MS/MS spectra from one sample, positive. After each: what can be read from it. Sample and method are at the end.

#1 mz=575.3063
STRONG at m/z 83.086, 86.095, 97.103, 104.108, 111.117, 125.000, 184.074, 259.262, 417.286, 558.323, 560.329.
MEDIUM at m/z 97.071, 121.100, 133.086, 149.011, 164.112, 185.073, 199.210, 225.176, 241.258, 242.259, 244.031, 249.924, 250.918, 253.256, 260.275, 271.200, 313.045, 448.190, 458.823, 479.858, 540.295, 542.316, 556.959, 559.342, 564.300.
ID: Fragments with one fitting formula: 111.117 C8H15+, 104.108 C5H14NO+, 97.103 C7H13+, 83.086 C6H11+. Often a marker: 104.108 (choline); isomers are possible. No formula scored well. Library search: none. RT 5.1 min.

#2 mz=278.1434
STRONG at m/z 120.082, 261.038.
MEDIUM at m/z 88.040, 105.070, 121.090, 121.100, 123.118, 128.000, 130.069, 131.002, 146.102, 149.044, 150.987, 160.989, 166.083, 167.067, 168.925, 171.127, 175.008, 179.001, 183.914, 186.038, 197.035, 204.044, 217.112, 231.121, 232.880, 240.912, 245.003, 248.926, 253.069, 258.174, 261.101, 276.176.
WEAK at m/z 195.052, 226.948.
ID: Fragments with one fitting formula: 123.118 C9H15+, 120.082 C8H10N+, 105.070 C8H9+, 88.040 C3H6NO2+. Often a marker: 120.082 (phenylalanine immonium); isomers are possible. No formula scored well. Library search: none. RT 2.2 min.

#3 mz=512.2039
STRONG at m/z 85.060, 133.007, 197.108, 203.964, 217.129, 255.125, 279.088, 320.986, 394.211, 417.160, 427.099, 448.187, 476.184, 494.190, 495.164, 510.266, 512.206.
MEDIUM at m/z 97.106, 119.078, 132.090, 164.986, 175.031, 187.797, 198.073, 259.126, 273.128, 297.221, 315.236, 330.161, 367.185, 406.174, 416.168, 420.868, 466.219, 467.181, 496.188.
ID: Losses from the precursor: 2 H2O to 476.184, CH2O2 + H2O to 448.187. No formula scored well. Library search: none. RT 3.7 min.

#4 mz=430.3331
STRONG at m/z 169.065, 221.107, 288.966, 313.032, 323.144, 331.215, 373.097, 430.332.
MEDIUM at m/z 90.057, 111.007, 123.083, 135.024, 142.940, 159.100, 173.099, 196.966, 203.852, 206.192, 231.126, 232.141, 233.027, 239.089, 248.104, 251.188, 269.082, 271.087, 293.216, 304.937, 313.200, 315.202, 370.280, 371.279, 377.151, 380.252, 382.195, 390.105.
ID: Best ion formula, uncertain: C27H44NO3+. Some main peaks are unassigned, so the spectrum may be mixed. RT 3.8 min.

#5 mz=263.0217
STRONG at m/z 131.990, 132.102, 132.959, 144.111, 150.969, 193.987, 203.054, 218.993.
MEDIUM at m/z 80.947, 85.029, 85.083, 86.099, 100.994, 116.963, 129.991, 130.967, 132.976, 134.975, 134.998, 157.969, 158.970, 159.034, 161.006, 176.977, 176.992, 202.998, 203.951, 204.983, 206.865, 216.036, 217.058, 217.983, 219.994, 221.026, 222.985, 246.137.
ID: Losses from the precursor: C6H10O4 to 116.963. Fragments with one fitting formula: 85.029 C4H5O2+. No formula scored well. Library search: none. RT 0.5 min.

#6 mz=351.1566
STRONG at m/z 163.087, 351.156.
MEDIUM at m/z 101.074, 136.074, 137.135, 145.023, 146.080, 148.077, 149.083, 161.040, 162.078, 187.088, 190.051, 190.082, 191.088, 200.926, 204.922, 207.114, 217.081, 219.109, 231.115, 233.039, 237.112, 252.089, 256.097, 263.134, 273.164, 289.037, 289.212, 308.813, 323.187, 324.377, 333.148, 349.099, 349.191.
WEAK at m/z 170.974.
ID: Losses from the precursor: H2O to 333.148, C8H13NO5 to 148.077. Best ion formula, uncertain: C17H23N2O6+. This scan alone may not settle the call. RT 3.0 min.

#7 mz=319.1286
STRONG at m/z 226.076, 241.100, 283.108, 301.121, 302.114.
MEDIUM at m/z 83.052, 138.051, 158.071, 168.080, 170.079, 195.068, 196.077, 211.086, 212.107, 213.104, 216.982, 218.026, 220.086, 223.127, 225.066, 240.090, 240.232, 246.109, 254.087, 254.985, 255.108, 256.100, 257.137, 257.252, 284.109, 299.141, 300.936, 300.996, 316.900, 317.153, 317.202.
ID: Losses from the precursor: 2 H2O to 283.108. Composition C16H19N2O5+; not identified further. This scan alone may not settle the call. RT 2.7 min.

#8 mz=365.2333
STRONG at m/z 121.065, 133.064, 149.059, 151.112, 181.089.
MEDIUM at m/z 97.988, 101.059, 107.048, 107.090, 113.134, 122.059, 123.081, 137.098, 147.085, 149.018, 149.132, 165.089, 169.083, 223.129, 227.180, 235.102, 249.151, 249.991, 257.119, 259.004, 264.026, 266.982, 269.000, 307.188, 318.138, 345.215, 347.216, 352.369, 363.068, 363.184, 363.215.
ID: Best ion formula, uncertain: C21H33O5+. RT 5.1 min.

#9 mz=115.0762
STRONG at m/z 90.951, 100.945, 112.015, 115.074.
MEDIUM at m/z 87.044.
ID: Losses from the precursor: C2H4 to 87.044. Composition C6H11O2+; not identified further. This scan alone may not settle the call. RT 1.6 min.

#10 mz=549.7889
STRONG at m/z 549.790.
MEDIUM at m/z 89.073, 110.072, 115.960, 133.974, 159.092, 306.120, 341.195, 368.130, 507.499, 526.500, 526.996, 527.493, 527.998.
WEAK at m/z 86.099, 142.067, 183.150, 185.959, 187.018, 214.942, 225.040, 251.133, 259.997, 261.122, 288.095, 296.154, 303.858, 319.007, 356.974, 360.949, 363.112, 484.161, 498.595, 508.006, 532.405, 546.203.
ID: Fragments with one fitting formula: 159.092 C10H11N2+, 110.072 C5H8N3+. Often a marker: 159.092 (tryptophan immonium), 110.072 (histidine immonium); isomers are possible. No formula scored well. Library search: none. RT 2.2 min.

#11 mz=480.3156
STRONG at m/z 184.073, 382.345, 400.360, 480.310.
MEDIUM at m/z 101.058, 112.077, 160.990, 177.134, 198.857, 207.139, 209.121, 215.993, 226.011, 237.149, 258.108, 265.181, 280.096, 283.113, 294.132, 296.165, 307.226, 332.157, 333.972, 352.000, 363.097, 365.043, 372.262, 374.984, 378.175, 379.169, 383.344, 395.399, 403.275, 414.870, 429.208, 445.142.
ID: Losses from the precursor: SO3 to 400.360. Fragments with one fitting formula: 112.077 C6H10NO+. No formula scored well. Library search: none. RT 4.3 min.

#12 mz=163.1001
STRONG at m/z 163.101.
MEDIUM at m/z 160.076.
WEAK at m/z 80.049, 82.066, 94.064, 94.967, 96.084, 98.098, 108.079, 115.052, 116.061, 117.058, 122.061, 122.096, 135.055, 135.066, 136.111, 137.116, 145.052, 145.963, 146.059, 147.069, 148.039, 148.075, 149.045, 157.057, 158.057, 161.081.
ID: Losses from the precursor: C2H6O to 117.058. Fragments with one fitting formula: 122.061 C7H8NO+, 98.098 C6H12N+, 82.066 C5H8N+. No formula scored well. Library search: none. RT 2.1 min.

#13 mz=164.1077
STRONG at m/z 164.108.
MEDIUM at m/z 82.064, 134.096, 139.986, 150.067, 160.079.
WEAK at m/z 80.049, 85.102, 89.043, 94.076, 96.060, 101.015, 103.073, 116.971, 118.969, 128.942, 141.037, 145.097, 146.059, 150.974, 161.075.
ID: Fragments with one fitting formula: 85.102 C6H13+, 80.049 C5H6N+. No formula scored well. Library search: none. RT 2.3 min.

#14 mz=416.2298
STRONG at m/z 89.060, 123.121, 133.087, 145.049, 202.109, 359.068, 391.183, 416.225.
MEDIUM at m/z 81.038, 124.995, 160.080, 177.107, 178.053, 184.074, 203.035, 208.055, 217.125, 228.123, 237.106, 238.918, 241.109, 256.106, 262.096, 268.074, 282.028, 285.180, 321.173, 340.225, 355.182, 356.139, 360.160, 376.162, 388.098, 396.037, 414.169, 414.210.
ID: Fragments with one fitting formula: 133.087 C6H13O3+, 89.060 C4H9O2+. Often a marker: 133.087 (polyethylene glycol unit), 89.060 (polyethylene glycol unit); isomers are possible. No formula scored well. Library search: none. RT 2.2 min.

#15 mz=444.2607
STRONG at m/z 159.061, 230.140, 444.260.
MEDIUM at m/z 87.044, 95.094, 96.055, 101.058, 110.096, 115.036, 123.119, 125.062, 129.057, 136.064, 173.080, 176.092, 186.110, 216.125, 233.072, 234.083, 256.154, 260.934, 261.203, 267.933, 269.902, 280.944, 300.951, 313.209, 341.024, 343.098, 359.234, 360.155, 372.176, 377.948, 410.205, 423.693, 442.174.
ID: Fragments with one fitting formula: 110.096 C7H12N+, 96.055 C4H6N3+, 87.044 C4H7O2+. No formula scored well. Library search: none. RT 3.1 min.

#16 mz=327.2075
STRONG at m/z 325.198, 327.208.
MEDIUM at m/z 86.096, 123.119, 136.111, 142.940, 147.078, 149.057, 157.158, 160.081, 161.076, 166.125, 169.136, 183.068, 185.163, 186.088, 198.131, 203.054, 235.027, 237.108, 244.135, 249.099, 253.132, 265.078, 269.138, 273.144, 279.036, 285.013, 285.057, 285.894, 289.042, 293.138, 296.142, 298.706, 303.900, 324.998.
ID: Assigned ions: 244.135 C15H18NO2+, 86.096 C5H12N+. Best ion formula, uncertain: C20H27N2O2+. RT 2.3 min.

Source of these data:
Source: Homo sapiens
MS platform: maXis 4G
Preparation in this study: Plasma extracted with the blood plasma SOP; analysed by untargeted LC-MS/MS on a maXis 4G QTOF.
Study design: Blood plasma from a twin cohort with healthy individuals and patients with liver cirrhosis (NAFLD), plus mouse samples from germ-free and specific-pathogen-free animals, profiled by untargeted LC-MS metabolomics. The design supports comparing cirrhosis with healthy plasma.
Material: blood plasma
Clinical group: healthy
Title: Nobel twin study blood plasma
Tags: blood, serum, twins, NAFLD, Cirrhosis
